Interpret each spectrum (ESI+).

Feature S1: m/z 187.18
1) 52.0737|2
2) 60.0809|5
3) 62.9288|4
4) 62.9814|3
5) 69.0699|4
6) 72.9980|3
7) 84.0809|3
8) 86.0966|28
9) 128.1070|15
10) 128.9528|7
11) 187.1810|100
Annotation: Small ions: 128.1070 C7H14NO+, 86.0966 C5H12N+, 84.0809 C5H10N+, 69.0699 C5H9+, 60.0809 C3H10N+. Often a marker: 86.0966 (leucine or isoleucine immonium); isomers are possible. No formula scored well. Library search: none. Retention 810 s.

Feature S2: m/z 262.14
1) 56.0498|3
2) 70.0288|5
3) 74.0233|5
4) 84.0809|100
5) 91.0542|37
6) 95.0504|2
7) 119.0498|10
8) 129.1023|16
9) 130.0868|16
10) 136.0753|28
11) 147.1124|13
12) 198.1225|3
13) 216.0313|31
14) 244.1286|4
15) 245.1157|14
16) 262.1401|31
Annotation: Small ions: 147.1124 C6H15N2O2+, 136.0753 C8H10NO+, 130.0868 C6H12NO2+, 129.1023 C6H13N2O+, 91.0542 C7H7+, 84.0809 C5H10N+, 74.0233 C2H4NO2+, 70.0288 C3H4NO+. Often a marker: 136.0753 (tyrosine immonium), 91.0542 (benzyl or tropylium), 84.0809 (lysine or pipecolate immonium); isomers are possible. No formula scored well. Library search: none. Retention 815 s.

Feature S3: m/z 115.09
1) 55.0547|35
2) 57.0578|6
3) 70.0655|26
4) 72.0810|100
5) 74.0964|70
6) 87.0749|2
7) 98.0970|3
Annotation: No formula scored well. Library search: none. Retention 815 s.

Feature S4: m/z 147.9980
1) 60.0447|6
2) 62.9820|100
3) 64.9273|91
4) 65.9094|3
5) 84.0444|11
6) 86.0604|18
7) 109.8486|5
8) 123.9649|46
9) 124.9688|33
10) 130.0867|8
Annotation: Reads as inorganic or metal-containing ion. Estimated probability 0.80. Retention 816 s.

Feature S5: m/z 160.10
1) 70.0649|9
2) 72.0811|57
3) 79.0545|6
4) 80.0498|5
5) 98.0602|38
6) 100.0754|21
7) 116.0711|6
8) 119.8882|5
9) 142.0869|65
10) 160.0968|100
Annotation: No formula scored well. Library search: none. Retention 817 s.

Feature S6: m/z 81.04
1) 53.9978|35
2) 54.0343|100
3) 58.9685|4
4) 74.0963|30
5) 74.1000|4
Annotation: No formula scored well. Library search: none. Retention 821 s.

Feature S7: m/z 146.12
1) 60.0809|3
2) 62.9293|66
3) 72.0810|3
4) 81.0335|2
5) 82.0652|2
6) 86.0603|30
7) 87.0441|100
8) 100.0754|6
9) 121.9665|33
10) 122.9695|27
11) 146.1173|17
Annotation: No formula scored well. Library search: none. Retention 821 s.

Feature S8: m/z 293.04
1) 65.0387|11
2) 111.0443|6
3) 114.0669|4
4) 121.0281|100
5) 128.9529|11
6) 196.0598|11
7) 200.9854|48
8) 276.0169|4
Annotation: Small ions: 111.0443 C6H7O2+, 65.0387 C5H5+. No formula scored well. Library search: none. Retention 832 s.

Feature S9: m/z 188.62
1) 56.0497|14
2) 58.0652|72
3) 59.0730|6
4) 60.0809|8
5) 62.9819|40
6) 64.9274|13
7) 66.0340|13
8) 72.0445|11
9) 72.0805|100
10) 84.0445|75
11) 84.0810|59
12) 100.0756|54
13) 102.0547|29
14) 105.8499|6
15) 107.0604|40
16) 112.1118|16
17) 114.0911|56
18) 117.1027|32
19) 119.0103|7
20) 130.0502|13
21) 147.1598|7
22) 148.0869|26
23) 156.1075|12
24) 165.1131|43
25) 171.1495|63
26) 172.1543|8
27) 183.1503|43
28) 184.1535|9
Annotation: No formula scored well. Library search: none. Retention 833 s.

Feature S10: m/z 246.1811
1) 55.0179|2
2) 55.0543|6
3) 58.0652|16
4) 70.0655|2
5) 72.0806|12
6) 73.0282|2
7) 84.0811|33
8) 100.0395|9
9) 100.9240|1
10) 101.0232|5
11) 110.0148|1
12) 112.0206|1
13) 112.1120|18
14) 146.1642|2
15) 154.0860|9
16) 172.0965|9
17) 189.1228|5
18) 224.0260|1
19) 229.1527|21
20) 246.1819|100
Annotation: Small ions: 172.0965 C8H14NO3+, 112.1120 C7H14N+, 101.0232 C4H5O3+, 100.0395 C4H6NO2+, 84.0811 C5H10N+, 73.0282 C3H5O2+, 72.0806 C4H10N+, 70.0655 C4H8N+, 58.0652 C3H8N+, 55.0543 C4H7+. Often a marker: 84.0811 (lysine or pipecolate immonium); isomers are possible. No formula scored well. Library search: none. Retention 834 s.

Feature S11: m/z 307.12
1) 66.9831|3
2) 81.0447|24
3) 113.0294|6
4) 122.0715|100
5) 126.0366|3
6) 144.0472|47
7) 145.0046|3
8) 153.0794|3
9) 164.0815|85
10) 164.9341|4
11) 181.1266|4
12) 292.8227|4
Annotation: Small ions: 164.0815 C8H10N3O+, 122.0715 C6H8N3+, 81.0447 C4H5N2+. No formula scored well. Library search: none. Retention 836 s.

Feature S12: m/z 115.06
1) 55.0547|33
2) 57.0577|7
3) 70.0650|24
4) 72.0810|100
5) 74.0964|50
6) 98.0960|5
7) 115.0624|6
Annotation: Small ions: 55.0547 C4H7+. No formula scored well. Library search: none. Retention 838 s.

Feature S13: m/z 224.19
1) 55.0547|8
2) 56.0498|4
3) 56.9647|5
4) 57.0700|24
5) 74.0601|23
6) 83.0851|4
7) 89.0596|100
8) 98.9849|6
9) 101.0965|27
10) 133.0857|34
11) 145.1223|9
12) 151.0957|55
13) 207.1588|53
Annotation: No formula scored well. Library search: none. Retention 844 s.

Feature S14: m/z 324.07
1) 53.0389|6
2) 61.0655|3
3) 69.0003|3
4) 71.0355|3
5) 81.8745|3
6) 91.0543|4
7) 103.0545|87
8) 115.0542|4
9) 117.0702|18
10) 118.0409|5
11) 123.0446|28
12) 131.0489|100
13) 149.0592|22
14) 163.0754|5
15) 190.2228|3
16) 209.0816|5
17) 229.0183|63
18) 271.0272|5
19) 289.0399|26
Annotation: Small ions: 123.0446 C7H7O2+, 117.0702 C9H9+, 103.0545 C8H7+, 53.0389 C4H5+. No formula scored well. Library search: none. Retention 849 s.

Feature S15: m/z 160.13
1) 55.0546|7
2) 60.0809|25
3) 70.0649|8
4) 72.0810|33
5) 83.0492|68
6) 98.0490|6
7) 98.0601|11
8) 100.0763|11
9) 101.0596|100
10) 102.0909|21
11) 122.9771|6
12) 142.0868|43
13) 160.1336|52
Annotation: Small ions: 102.0909 C5H12NO+. No formula scored well. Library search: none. Retention 854 s.

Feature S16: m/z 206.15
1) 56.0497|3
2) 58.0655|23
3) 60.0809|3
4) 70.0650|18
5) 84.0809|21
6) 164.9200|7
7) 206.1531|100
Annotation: Small ions: 84.0809 C5H10N+, 70.0650 C4H8N+, 60.0809 C3H10N+, 58.0655 C3H8N+, 56.0497 C3H6N+. Often a marker: 84.0809 (lysine or pipecolate immonium), 70.0650 (proline immonium); isomers are possible. No formula scored well. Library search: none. Retention 854 s.

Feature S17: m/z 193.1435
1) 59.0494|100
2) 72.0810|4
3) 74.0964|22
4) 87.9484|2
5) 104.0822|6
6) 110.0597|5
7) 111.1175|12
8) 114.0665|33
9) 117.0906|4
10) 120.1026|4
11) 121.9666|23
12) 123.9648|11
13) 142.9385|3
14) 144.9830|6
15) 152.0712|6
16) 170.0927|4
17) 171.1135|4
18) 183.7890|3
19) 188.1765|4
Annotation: Small ions: 74.0964 C4H12N+, 59.0494 C3H7O+. No formula scored well. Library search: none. Retention 856 s.

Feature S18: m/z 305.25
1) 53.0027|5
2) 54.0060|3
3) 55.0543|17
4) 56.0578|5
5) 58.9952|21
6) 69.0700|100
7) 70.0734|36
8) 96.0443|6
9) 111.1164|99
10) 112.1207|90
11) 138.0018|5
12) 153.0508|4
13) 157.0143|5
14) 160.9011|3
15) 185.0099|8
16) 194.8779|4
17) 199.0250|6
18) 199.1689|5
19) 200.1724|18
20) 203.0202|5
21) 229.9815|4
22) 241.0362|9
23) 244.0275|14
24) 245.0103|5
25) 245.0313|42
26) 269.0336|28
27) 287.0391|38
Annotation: Small ions: 96.0443 C5H6NO+, 69.0700 C5H9+, 55.0543 C4H7+. No formula scored well. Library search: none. Retention 865 s.

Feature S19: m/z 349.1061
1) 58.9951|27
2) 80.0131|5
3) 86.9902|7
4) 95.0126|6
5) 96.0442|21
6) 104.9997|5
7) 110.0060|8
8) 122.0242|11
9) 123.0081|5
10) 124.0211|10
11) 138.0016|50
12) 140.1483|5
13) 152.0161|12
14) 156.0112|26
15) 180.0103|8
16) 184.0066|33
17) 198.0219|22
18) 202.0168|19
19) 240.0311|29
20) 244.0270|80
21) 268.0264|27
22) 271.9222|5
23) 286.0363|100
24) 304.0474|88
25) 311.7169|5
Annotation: Small ions: 96.0442 C5H6NO+, 95.0126 C5H3O2+. No formula scored well. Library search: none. Retention 867 s.

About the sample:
Species: Homo sapiens
Mass spectrometer: Q Exactive
Smoking: Smoker
Method: pHILIC, Q Exactive, positive mode MS/MS
Clinical group: resistant hypertension patients
Extract: chloroform/methanol/water (1:3:1)
Material: urine
Study: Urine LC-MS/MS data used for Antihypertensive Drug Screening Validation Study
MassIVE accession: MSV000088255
